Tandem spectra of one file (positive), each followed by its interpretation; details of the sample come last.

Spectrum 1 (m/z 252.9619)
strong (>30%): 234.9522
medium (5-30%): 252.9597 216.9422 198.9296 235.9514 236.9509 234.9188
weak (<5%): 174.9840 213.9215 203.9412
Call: Likely inorganic or metal-containing ion. Confidence 0.80. Retention time: 0.0 min.

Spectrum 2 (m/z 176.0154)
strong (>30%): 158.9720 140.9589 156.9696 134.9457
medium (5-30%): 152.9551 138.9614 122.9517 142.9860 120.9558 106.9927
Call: Likely inorganic or metal-containing ion. Confidence 0.80. Retention time: 0.1 min.

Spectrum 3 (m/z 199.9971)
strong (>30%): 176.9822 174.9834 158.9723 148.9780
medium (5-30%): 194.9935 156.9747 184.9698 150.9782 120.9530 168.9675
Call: Likely inorganic or metal-containing ion. Confidence 0.80. Retention time: 0.1 min.

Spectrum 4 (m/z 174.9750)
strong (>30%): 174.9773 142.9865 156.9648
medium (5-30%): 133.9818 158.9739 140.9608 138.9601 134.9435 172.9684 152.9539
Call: Likely inorganic or metal-containing ion. Confidence 0.80. Retention time: 0.1 min.

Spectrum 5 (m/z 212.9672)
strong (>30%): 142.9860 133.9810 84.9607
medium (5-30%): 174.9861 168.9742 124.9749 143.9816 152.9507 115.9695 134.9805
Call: Likely inorganic or metal-containing ion. Confidence 0.80. Retention time: 0.2 min.

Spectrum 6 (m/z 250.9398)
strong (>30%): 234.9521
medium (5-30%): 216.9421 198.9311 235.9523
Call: Likely inorganic or metal-containing ion. Confidence 0.80. Retention time: 0.3 min.

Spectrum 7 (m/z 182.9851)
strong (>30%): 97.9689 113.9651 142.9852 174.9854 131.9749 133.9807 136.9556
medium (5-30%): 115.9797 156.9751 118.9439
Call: Likely inorganic or metal-containing ion. Confidence 0.80. Retention time: 0.5 min.

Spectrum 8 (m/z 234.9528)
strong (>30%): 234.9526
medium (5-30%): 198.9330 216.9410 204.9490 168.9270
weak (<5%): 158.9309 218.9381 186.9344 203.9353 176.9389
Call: Likely inorganic or metal-containing ion. Confidence 0.80. Retention time: 0.6 min.

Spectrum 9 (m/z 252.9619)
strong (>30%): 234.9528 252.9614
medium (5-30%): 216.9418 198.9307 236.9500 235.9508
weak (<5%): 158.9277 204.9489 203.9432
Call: Likely inorganic or metal-containing ion. Confidence 0.80. Retention time: 0.6 min.

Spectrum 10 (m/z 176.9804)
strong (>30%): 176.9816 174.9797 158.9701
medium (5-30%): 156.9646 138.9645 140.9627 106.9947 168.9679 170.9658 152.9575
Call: Likely inorganic or metal-containing ion. Confidence 0.80. Retention time: 0.6 min.

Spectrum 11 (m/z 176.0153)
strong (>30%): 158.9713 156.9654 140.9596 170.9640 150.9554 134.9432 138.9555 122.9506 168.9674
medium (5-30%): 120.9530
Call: Likely inorganic or metal-containing ion. Confidence 0.80. Retention time: 0.6 min.

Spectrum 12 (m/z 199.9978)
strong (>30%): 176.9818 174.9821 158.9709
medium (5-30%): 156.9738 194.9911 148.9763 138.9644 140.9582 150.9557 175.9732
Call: Likely inorganic or metal-containing ion. Confidence 0.80. Retention time: 0.7 min.

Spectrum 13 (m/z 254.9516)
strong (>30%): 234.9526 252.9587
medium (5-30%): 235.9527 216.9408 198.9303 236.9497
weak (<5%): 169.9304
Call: Likely inorganic or metal-containing ion. Confidence 0.80. Retention time: 0.8 min.

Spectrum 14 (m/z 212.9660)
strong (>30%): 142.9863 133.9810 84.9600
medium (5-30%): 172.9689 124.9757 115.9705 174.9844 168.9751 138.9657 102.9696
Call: Likely inorganic or metal-containing ion. Confidence 0.80. Retention time: 0.9 min.

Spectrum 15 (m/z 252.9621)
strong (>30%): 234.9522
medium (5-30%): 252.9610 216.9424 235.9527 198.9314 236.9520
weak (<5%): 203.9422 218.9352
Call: Likely inorganic or metal-containing ion. Confidence 0.80. Retention time: 1.1 min.

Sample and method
Instrument: maXis
Sample metadata: method: C18 reversed-phase UHPLC, positive mode, maXis Impact; run type: blank
Title: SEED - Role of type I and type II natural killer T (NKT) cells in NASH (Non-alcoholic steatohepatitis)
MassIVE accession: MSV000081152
